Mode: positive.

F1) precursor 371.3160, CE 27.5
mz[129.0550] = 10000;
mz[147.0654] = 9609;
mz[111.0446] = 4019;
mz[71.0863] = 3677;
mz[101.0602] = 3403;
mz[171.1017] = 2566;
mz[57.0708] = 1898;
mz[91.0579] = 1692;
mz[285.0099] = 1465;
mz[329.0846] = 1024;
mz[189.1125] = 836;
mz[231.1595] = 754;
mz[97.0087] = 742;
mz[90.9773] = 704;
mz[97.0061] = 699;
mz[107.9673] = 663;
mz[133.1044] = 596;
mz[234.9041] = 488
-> Tentatively Di(2-ethylhexyl) adipate, CCCCC(CC)COC(=O)CCCCC(=O)OCC(CC)CCCC (C22H42O4, [M+H]+). Class: Fatty Acyls. (p = 0.67). tR 454 s.
Peak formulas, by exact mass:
  231.1595: C12H23O4+
  189.1125: C9H17O4+
  171.1017: C9H15O3+
  147.0654: C6H11O4+
  129.0550: C6H9O3+
  111.0446: C6H7O2+
  101.0602: C5H9O2+
  71.0863: C5H11+
  57.0708: C4H9+
Ranked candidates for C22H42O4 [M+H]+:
  Di(2-ethylhexyl) adipate, CCCCC(CC)COC(=O)CCCCC(=O)OCC(CC)CCCC (0.67)
  Dioctyl adipate, CCCCCCCCOC(=O)CCCCC(=O)OCCCCCCCC (0.08)
  none of these (0.25)

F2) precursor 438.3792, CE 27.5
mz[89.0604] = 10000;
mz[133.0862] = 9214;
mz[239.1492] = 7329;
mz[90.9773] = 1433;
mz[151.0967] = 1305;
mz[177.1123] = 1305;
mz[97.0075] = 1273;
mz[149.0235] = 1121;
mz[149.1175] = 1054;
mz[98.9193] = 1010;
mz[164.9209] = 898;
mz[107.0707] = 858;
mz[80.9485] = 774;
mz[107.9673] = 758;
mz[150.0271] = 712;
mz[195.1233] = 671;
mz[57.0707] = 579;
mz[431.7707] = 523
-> C23H52NO6+; most likely C23H48O6 as [M+NH4]+. No structure assigned. Class: Organooxygen compounds. (p = 0.87). tR 452 s.
Peak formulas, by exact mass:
  239.1492: C10H23O6+
  195.1233: C8H19O5+
  151.0967: C6H15O4+
  149.1175: C7H17O3+
  107.0707: C4H11O3+
  57.0707: C4H9+
Ranked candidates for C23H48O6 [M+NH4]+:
  2-[2-[2-[2-(2-tridecoxyethoxy)ethoxy]ethoxy]ethoxy]ethanol, CCCCCCCCCCCCCOCCOCCOCCOCCOCCO (0.13)
  CCCCCCCCCCCC(C)OCCOCCOCCOCCOCCO (in silico) (0.08)
  CCCCCCCC(CCCCC)OCCOCCOCCOCCOCCO (0.03)
  none of these (0.76)

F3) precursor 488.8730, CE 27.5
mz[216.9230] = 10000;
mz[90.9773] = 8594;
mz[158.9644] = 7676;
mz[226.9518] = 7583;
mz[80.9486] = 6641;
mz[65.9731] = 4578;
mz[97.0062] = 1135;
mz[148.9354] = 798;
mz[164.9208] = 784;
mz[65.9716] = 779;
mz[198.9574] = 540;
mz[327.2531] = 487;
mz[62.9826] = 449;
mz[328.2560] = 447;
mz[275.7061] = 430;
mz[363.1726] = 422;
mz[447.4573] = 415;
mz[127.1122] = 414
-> Reads as inorganic or metal-containing ion. (p = 0.80). tR 456 s.

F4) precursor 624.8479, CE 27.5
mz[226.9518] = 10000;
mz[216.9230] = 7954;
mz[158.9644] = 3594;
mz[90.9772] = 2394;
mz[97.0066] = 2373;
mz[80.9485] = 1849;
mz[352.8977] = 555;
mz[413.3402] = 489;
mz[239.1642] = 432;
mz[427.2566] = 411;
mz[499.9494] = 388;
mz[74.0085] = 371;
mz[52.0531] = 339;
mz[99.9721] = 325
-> Reads as inorganic or metal-containing ion. (p = 0.80). tR 457 s.

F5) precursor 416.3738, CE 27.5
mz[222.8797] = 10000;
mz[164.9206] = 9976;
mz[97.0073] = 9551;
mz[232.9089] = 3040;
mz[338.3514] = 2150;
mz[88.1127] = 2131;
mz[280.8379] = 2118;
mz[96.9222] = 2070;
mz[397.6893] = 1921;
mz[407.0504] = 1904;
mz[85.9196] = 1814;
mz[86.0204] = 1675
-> Tentative composition C24H50NO4+. This scan alone may not settle the call. Much of the strong signal is not assigned to this ion. tR 451 s.

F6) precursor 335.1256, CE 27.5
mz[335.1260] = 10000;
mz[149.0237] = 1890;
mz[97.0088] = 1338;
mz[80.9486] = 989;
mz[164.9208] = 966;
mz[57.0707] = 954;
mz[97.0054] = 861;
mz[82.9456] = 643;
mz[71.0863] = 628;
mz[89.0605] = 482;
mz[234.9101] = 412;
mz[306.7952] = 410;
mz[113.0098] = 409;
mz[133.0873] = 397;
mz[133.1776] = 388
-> Ion formula C19H20NaO4+; adduct and structure open. Another ion of the same compound would help confirm this. tR 456 s.

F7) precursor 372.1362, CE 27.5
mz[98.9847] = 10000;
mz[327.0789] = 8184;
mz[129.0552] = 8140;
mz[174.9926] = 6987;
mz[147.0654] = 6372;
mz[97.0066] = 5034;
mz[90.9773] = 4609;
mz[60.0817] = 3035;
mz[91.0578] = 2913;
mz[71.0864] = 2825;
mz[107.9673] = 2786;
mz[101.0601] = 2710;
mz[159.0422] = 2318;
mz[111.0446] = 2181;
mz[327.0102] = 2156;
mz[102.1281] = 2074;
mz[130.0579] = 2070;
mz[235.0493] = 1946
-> Neutral losses: C2H7N to 327.0789. Fragments with one fitting formula: 147.0654 C6H11O4+, 129.0552 C6H9O3+, 111.0446 C6H7O2+, 102.1281 C6H16N+, 101.0601 C5H9O2+. The spectrum may be mixed. tR 455 s.

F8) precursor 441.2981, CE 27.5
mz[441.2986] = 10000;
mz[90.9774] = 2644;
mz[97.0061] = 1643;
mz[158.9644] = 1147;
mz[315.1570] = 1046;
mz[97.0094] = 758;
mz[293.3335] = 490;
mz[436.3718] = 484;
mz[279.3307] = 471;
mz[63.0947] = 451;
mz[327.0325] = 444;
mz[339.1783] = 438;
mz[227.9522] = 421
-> Ion formula C26H42NaO4+; adduct and structure open. tR 454 s.

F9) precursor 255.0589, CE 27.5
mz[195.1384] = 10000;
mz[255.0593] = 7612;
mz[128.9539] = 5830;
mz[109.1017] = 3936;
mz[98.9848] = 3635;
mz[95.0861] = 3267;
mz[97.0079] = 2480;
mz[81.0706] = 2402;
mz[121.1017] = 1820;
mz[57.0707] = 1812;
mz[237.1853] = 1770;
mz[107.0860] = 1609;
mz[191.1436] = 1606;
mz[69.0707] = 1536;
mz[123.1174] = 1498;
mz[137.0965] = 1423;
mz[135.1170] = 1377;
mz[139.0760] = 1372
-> No annotation. The spectrum may be mixed. tR 455 s.

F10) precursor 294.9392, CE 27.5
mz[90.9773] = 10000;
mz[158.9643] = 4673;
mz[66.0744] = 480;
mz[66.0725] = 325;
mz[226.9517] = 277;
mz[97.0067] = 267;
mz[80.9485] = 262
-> Reads as inorganic or metal-containing ion. (p = 0.80). tR 454 s.

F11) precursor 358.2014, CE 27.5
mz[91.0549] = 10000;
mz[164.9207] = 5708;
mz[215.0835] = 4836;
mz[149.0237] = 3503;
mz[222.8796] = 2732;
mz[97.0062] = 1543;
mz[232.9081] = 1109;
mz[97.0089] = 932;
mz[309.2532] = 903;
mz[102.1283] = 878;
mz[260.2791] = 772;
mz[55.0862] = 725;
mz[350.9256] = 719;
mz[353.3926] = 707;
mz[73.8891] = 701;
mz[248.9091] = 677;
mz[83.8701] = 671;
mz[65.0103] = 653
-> Tentative composition C21H28NO4+. The call may need more than this one scan. Much of the strong signal is not assigned to this ion. tR 456 s.

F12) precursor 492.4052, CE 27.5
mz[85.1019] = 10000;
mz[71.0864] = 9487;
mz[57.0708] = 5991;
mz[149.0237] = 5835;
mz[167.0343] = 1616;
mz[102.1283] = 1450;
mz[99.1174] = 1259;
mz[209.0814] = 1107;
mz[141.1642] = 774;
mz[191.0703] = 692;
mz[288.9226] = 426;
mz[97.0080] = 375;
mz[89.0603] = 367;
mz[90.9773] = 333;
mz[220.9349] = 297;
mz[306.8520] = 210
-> C30H54NO4+; most likely C30H50O4 as [M+NH4]+. No structure assigned. Class: Benzene and substituted derivatives. (p = 0.72). tR 453 s.
Peak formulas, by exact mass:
  209.0814: C11H13O4+
  191.0703: C11H11O3+
  167.0343: C8H7O4+
  149.0237: C8H5O3+
  141.1642: C10H21+
  99.1174: C7H15+
  85.1019: C6H13+
  71.0864: C5H11+
  57.0708: C4H9+

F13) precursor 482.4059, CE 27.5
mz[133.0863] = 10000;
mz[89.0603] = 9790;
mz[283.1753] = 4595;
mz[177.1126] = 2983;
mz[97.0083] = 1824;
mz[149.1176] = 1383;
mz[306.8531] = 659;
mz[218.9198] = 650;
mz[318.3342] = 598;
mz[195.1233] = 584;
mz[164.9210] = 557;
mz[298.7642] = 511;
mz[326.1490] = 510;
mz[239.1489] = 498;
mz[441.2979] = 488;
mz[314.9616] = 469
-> C25H56NO7+; most likely C25H52O7 as [M+NH4]+. No structure assigned. Class: Organooxygen compounds. (p = 0.89). tR 455 s.
Peak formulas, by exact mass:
  283.1753: C12H27O7+
  239.1489: C10H23O6+
  195.1233: C8H19O5+
  149.1176: C7H17O3+
Ranked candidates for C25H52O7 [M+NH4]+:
  CCCCCCCCCCCCCOCCOCCOCCOCCOCCOCCO (0.27)
  CCCCCCCCCCCC(C)OCCOCCOCCOCCOCCOCCO (in silico) (0.08)
  none of these (0.65)

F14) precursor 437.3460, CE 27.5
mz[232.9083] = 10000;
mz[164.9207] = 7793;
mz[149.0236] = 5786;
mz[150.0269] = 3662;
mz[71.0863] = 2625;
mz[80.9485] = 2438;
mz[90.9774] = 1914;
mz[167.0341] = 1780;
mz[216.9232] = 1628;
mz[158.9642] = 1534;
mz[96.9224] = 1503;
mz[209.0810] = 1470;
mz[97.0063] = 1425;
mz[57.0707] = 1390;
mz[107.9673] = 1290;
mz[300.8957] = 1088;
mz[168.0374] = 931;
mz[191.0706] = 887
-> Ion formula C26H46NO4+; adduct and structure open. The selected precursor is its M+1 isotope peak. tR 451 s.

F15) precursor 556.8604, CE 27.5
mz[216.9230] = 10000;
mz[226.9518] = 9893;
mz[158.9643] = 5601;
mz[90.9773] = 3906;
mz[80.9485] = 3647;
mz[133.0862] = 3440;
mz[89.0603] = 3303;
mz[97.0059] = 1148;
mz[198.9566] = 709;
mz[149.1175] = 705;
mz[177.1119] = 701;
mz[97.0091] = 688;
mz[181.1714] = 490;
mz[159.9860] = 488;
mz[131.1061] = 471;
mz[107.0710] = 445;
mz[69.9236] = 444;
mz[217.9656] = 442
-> Reads as inorganic or metal-containing ion. (p = 0.80). tR 452 s.

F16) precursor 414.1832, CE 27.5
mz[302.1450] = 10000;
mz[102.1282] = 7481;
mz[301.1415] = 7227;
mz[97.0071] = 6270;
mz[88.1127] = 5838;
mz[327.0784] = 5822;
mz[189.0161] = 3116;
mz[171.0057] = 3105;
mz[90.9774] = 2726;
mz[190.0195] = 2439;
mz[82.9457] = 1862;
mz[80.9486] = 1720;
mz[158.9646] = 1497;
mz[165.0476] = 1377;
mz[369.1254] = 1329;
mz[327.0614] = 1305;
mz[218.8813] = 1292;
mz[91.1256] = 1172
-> Fragments with one fitting formula: 102.1282 C6H16N+, 88.1127 C5H14N+. The spectrum may be mixed. tR 452 s.

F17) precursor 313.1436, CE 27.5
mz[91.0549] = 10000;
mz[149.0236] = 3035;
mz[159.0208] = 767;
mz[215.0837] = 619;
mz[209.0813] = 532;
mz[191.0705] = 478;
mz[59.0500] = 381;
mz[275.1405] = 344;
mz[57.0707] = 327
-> [M+H]+ of C19H20O4; probably Benzyl butyl phthalate, CCCCOC(=O)c1ccccc1C(=O)OCc1ccccc1 or a near isomer. Class: Benzene and substituted derivatives. (p = 0.83). tR 456 s.
Peak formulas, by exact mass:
  209.0813: C11H13O4+
  191.0705: C11H11O3+
  149.0236: C8H5O3+
  91.0549: C7H7+
Ranked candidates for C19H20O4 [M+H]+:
  Benzyl butyl phthalate, CCCCOC(=O)c1ccccc1C(=O)OCc1ccccc1 (0.83)
  none of these (0.17)

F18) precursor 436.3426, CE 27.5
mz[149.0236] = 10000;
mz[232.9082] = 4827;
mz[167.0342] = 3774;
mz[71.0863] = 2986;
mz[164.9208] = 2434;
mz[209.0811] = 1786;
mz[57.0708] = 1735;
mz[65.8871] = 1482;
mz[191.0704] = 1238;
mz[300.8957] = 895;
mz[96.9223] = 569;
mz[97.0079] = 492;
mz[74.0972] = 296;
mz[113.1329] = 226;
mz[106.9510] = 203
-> Tentatively Diisononyl phthalate, CC(C)CCCCCCOC(=O)c1ccccc1C(=O)OCCCCCCC(C)C or a related isomer (C26H42O4, [M+NH4]+). Class: Benzene and substituted derivatives. (p = 0.68). tR 451 s.
Peak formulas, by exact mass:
  209.0811: C11H13O4+
  191.0704: C11H11O3+
  167.0342: C8H7O4+
  149.0236: C8H5O3+
  71.0863: C5H11+
  57.0708: C4H9+
Ranked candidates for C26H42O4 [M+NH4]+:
  Diisononyl phthalate, CC(C)CCCCCCOC(=O)c1ccccc1C(=O)OCCCCCCC(C)C (0.27)
  3-O-pentadecyl 1-O-propyl benzene-1,3-dicarboxylate, CCCCCCCCCCCCCCCOC(=O)c1cccc(C(=O)OCCC)c1 (0.03)
  Dinonyl phthalate, CCCCCCCCCOC(=O)c1ccccc1C(=O)OCCCCCCCCC (0.03)
  Octyl decyl phthalate, CCCCCCCCCCOC(=O)c1ccccc1C(=O)OCCCCCCCC (0.03)
  none of these (0.64)

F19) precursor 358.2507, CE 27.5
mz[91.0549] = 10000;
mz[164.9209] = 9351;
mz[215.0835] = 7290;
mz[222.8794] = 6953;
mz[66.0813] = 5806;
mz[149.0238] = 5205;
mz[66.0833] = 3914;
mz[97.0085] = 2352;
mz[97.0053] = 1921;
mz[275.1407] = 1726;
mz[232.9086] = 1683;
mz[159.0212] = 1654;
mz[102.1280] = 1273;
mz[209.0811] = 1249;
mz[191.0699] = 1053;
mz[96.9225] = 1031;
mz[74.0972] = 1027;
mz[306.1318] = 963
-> Fragments with one fitting formula: 102.1280 C6H16N+, 91.0549 C7H7+. Commonly read as 91.0549 (benzyl or tropylium), though other structures fit. The spectrum may be mixed. tR 457 s.

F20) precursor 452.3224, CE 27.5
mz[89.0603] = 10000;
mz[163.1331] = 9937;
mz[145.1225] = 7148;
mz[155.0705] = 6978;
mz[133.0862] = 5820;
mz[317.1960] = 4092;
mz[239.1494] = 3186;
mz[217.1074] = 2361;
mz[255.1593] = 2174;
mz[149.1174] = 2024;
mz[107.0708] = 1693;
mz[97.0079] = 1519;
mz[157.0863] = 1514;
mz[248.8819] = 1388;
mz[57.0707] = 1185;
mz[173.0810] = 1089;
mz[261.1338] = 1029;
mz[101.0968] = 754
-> [M+NH4]+ of C22H42O8, probably Bis[2-(2-butoxyethoxy)ethyl] hexandioate, CCCCOCCOCCOC(=O)CCCCC(=O)OCCOCCOCCCC. (p = 0.71). tR 456 s.
Peak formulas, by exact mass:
  239.1494: C10H23O6+
  217.1074: C10H17O5+
  173.0810: C8H13O4+
  163.1331: C8H19O3+
  157.0863: C8H13O3+
  155.0705: C8H11O3+
  149.1174: C7H17O3+
  145.1225: C8H17O2+
  133.0862: C6H13O3+
  107.0708: C4H11O3+
  101.0968: C6H13O+
  89.0603: C4H9O2+
  57.0707: C4H9+
Ranked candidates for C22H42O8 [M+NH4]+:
  Bis[2-(2-butoxyethoxy)ethyl] hexandioate, CCCCOCCOCCOC(=O)CCCCC(=O)OCCOCCOCCCC (0.71)
  none of these (0.29)

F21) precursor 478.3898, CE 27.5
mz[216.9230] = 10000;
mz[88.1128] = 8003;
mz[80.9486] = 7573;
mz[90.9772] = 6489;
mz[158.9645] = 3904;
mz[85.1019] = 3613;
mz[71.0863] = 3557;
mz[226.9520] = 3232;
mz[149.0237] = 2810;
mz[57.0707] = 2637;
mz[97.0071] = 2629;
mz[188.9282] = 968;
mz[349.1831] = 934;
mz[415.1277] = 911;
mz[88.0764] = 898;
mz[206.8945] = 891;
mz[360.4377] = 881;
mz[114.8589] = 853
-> Tentative composition C29H52NO4+. This scan alone may not settle the call. Much of the strong signal is not assigned to this ion. tR 455 s.

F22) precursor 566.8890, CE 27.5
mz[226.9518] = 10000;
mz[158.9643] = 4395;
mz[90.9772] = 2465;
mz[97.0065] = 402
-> Reads as inorganic or metal-containing ion. (p = 0.80). tR 451 s.

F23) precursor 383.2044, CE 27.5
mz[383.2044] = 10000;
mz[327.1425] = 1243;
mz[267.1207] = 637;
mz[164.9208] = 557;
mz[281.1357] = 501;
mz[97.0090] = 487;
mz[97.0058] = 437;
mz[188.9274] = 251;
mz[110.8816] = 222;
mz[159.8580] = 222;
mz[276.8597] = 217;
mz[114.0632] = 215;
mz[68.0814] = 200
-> Tentatively Tributyl citrate, CCCCOC(=O)CC(O)(CC(=O)OCCCC)C(=O)OCCCC (C18H32O7, [M+Na]+). Class: Carboxylic acids and derivatives. This scan alone may not settle the call. (p = 0.63). tR 456 s.
Peak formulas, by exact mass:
  383.2044: precursor
  327.1425: C14H24NaO7+ loss of C4H8
  281.1357: C13H22NaO5+
  267.1207: C12H20NaO5+
Ranked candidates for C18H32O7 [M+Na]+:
  Tributyl citrate, CCCCOC(=O)CC(O)(CC(=O)OCCCC)C(=O)OCCCC (0.63)
  tris(2-methylpropyl) 2-hydroxypropane-1,2,3-tricarboxylate, CC(C)COC(=O)CC(O)(CC(=O)OCC(C)C)C(=O)OCC(C)C (0.14)
  dibutyl 2-(1-butylperoxyethenyl)-2-hydroxybutanedioate, C=C(OOCCCC)C(O)(CC(=O)OCCCC)C(=O)OCCCC (0.03)
  none of these (0.20)

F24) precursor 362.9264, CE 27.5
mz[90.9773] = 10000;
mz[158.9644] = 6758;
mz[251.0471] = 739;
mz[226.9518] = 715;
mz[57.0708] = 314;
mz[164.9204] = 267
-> Reads as salt cluster ion (C5H5O10Na6+). (p = 0.94). tR 451 s.

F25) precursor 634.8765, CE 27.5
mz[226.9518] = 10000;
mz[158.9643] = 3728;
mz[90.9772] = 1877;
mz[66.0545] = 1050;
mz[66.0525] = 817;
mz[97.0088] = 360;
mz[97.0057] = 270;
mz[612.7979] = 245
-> Reads as inorganic or metal-containing ion. (p = 0.80). tR 457 s.

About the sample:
Sample origin: Homo sapiens
MS platform: Thermo Q Exactive Orbitrap
Sample metadata: time: day 0; extract: ACN phase; method: ACN phase; reversed phase C18; positive mode; strain: TERT-hWA; material: Adipocyte spheroids; treatment: adipogenic differentiation cocktail
Title: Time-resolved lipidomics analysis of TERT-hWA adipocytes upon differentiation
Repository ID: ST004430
